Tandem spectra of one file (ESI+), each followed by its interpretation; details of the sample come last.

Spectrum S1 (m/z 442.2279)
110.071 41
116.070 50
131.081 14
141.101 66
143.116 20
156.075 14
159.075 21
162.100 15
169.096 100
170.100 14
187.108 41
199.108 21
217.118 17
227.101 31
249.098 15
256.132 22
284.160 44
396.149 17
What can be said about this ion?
Ion C19H32N5O7+, likely [M+H]+ of C19H31N5O7; structure open. Likely class: Polypeptides. It comes off at 0.6 min.
Assigned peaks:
110.071 C5H8N3+
116.070 C5H10NO2+
131.081 C5H11N2O2+
141.101 C7H13N2O+
156.075 C6H10N3O2+
159.075 C6H11N2O3+
169.096 C8H13N2O2+
187.108 C8H15N2O3+
199.108 C9H15N2O3+
217.118 C9H17N2O4+
227.101 C10H15N2O4+
256.132 C16H18NO2+ (C3H14N4O5 lost)
Chance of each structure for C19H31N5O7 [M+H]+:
CC(N)C(=O)NC(CO)C(=O)N1CCCC1C(=O)NC(C)C(=O)N1CCCC1C(=O)O (in silico) 0.11
CC(NC(=O)C1CCCN1C(=O)C(C)NC(=O)C(N)CO)C(=O)N1CCCC1C(=O)O (in silico) 0.06
not listed 0.83

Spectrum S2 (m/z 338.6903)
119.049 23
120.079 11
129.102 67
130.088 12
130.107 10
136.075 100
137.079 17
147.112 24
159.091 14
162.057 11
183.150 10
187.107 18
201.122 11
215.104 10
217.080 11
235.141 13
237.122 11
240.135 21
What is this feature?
No formula scored well. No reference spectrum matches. It comes off at 2.9 min.

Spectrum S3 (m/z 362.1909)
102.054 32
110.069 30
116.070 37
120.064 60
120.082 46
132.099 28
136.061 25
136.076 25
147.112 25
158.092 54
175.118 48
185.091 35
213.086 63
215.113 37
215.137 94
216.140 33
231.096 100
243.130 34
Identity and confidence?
Ion C15H28N3O7+, likely [M+H]+ of C15H27N3O7; structure open. A better scan would help confirm this. It comes off at 0.6 min.
Assigned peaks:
102.054 C4H8NO2+
110.069 C5H8N3+
116.070 C5H10NO2+
120.064 C4H10NO3+
136.061 C4H10NO4+
136.076 C8H10NO+
147.112 C6H15N2O2+
158.092 C6H12N3O2+
185.091 C8H13N2O3+ (C7H15NO4 lost)
213.086 C9H13N2O4+ (C6H15NO3 lost)
215.137 C10H19N2O3+ (C5H9NO4 lost)
231.096 C9H15N2O5+ (C6H13NO2 lost)
243.130 C11H19N2O4+ (C4H9NO3 lost)
Chance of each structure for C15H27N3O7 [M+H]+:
Leu-Glu-Thr, CC(C)CC(N)C(=O)NC(CCC(=O)O)C(=O)NC(C(=O)O)C(C)O 0.29
Ile-Glu-Thr, CCC(C)C(N)C(=O)NC(CCC(=O)O)C(=O)NC(C(=O)O)C(C)O 0.10
Glu-Leu-Thr, CC(C)CC(NC(=O)C(N)CCC(=O)O)C(=O)NC(C(=O)O)C(C)O 0.03
not listed 0.58

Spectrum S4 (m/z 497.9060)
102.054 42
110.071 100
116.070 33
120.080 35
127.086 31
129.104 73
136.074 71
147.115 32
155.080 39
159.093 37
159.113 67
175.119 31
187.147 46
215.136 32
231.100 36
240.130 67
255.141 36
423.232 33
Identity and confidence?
Low-mass fragments fit 116.070 C5H10NO2+, 102.054 C4H8NO2+. No formula scored well. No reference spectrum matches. It comes off at 3.0 min.

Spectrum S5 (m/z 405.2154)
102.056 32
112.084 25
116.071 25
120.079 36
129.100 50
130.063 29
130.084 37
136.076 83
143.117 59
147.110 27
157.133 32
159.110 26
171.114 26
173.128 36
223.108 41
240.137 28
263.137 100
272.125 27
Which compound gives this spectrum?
Low-mass fragments fit 147.110 C6H15N2O2+, 116.071 C5H10NO2+, 102.056 C4H8NO2+. Formula candidates: C25H29N2O3+ (92% of fragment height). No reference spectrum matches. It comes off at 3.0 min.

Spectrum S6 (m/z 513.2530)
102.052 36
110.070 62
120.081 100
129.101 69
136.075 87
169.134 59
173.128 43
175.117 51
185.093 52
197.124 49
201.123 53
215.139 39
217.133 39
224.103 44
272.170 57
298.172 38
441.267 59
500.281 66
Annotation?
No formula scored well. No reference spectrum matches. It comes off at 3.5 min.

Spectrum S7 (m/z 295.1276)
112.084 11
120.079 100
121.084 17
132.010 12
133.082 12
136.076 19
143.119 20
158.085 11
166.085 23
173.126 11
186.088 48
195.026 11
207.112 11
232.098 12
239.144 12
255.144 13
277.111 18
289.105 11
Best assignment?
Ion formula probably C14H19N2O5+. Likely class: Carboxylic acids and derivatives. It comes off at 1.6 min.
Assigned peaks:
136.076 C8H10NO+ (C6H9NO4 lost)
143.119 C7H15N2O+ (C7H4O4 lost)
166.085 C9H12NO2+ (C5H7NO3 lost)
195.026 C9H7O5+ (C5H12N2 lost)
207.112 C11H15N2O2+ (C3H4O3 lost)
232.098 C13H14NO3+ (CH5NO2 lost)
Chance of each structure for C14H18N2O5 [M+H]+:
Glutamylphenylalanine, NC(CCC(=O)NC(Cc1ccccc1)C(=O)O)C(=O)O 0.30
CC(=O)NC(CO)C(=O)NC(Cc1ccccc1)C(=O)O 0.05
not listed 0.65

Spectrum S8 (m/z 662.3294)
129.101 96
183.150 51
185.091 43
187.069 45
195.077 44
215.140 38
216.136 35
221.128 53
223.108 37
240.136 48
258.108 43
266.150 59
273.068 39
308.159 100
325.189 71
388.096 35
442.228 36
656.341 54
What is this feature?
No formula scored well. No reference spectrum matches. It comes off at 3.1 min.

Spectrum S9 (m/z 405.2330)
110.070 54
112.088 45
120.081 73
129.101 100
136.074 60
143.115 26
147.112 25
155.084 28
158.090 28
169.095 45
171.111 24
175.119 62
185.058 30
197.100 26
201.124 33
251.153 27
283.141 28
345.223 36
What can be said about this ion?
No formula scored well. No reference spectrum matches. It comes off at 3.3 min.

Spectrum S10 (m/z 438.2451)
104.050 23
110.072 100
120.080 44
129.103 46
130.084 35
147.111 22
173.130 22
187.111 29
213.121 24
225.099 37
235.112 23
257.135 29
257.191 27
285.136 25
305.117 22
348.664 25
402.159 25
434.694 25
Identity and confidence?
Low-mass fragments fit 147.111 C6H15N2O2+, 104.050 C7H6N+. No formula scored well. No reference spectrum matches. It comes off at 2.3 min.

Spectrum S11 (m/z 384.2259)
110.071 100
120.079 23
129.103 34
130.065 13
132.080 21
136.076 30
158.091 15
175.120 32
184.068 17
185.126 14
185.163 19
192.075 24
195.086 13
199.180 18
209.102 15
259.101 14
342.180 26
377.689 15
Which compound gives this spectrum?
Neutral losses: C3H6 to 342.180. Formula candidates: C22H30N3O3+ (80% of fragment height). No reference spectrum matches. It comes off at 3.1 min.

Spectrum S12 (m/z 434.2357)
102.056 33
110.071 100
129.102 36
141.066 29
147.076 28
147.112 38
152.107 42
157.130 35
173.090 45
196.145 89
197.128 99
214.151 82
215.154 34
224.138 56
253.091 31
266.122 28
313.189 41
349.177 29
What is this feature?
Low-mass fragments fit 102.056 C4H8NO2+. No formula scored well. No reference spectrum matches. It comes off at 0.7 min.

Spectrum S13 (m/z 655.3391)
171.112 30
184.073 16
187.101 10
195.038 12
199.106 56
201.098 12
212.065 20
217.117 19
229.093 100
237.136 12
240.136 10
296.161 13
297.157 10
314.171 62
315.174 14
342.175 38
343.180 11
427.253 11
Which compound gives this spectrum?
Ion formula probably C28H47N8O10+. It comes off at 3.2 min.
Assigned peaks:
171.112 C8H15N2O2+
201.098 C7H13N4O3+
240.136 C16H18NO+

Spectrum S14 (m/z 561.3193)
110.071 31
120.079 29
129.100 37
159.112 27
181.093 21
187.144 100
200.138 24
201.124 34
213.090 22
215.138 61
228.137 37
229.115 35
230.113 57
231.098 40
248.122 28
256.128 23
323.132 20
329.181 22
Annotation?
No formula scored well. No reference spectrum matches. It comes off at 2.7 min.

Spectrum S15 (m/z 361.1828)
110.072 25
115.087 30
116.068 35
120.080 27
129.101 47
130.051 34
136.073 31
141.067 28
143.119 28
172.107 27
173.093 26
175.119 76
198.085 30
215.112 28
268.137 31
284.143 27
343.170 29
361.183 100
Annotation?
Neutral losses: H2O to 343.170. Low-mass fragments fit 115.087 C5H11N2O+. Formula candidates: C13H25N6O6+ (100% of fragment height). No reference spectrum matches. It comes off at 0.9 min.

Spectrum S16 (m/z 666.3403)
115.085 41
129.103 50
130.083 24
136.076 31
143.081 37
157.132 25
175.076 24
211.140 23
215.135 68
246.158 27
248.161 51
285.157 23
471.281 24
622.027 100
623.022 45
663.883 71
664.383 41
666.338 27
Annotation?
Low-mass fragments fit 115.085 C5H11N2O+. No formula scored well. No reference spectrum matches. It comes off at 3.6 min.

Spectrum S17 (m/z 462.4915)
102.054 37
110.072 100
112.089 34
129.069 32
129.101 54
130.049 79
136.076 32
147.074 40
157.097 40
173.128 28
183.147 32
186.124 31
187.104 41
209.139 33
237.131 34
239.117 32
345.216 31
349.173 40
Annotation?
Low-mass fragments fit 147.074 C5H11N2O3+, 102.054 C4H8NO2+. No formula scored well. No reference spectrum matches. It comes off at 2.4 min.

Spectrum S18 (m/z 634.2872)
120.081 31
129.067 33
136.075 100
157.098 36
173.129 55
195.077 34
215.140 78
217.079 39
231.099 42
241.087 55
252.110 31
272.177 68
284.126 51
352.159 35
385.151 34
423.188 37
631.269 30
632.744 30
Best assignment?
No formula scored well. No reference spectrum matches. It comes off at 3.5 min.

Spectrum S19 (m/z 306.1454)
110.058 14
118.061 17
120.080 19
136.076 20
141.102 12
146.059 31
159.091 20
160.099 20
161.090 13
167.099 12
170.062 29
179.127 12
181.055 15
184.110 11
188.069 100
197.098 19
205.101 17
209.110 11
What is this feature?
Low-mass fragments fit 161.090 C6H13N2O3+. No formula scored well. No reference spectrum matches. It comes off at 1.8 min.

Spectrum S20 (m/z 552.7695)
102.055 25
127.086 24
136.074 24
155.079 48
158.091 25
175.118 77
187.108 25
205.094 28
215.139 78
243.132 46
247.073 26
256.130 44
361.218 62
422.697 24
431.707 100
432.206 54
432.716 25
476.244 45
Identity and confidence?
Low-mass fragments fit 102.055 C4H8NO2+. No formula scored well. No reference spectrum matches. It comes off at 3.2 min.

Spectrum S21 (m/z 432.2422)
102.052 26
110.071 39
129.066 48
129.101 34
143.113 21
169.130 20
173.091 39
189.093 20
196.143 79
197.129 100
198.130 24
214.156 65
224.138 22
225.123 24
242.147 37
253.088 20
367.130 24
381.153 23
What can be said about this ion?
Ion C18H34N5O7+, likely [M+H]+ of C18H33N5O7; structure open. A better scan would help confirm this. It comes off at 0.7 min.
Assigned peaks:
110.071 C5H8N3+
129.066 C5H9N2O2+
173.091 C7H13N2O3+
196.143 C10H18N3O+
197.129 C10H17N2O2+
224.138 C11H18N3O2+
225.123 C11H17N2O3+
Chance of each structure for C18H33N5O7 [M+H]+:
CC(C)CC(NC(=O)C(N)CCC(N)=O)C(=O)NC(C)C(=O)NC(C(=O)O)C(C)O (in silico) 0.10
CCC(C)C(NC(=O)C(N)CCC(N)=O)C(=O)NC(C)C(=O)NC(C(=O)O)C(C)O (in silico) 0.05
not listed 0.85

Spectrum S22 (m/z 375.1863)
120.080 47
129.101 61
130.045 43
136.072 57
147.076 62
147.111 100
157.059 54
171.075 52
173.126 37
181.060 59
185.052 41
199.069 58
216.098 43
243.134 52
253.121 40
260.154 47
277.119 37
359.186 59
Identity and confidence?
Ion C15H27N4O7+, likely [M+H]+ of C15H26N4O7; structure open. A better scan would help confirm this. It comes off at 1.0 min.
Assigned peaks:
136.072 C3H10N3O3+
147.076 C5H11N2O3+
147.111 C6H15N2O2+
157.059 C6H9N2O3+
171.075 C7H11N2O3+
173.126 C8H17N2O2+
181.060 C8H9N2O3+ (C7H18N2O4 lost)
199.069 C8H11N2O4+ (C7H16N2O3 lost)
216.098 C8H14N3O4+ (C7H13NO3 lost)
243.134 C11H19N2O4+ (C4H8N2O3 lost)
277.119 C14H17N2O4+ (CH10N2O3 lost)
Chance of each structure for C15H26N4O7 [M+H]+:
Asn-Glu-Leu, CC(C)CC(NC(=O)C(CCC(=O)O)NC(=O)C(N)CC(N)=O)C(=O)O 0.11
Asn-Glu-Ile, CCC(C)C(NC(=O)C(CCC(=O)O)NC(=O)C(N)CC(N)=O)C(=O)O 0.07
not listed 0.82

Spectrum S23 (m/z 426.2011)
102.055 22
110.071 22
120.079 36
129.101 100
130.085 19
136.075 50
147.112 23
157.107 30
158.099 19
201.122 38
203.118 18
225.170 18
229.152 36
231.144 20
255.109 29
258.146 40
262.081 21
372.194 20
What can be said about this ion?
Low-mass fragments fit 102.055 C4H8NO2+. Formula candidates: C23H28N3O5+ (96% of fragment height). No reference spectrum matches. It comes off at 3.2 min.

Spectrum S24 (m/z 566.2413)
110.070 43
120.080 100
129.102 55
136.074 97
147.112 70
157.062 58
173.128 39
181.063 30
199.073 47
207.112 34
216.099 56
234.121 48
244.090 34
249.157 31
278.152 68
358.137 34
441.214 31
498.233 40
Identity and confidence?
No formula scored well. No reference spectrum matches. It comes off at 3.5 min.

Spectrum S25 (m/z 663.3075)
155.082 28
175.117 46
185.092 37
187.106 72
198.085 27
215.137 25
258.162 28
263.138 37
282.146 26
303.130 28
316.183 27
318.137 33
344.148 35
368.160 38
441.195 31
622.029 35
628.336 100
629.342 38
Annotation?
No formula scored well. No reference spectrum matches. It comes off at 3.5 min.

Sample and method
Sample origin: Mus musculus
Acquired on: maXis
Preparation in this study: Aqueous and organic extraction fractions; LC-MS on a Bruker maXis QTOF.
Run details: extract: aqueous
Dataset: Mouse dataset
Repository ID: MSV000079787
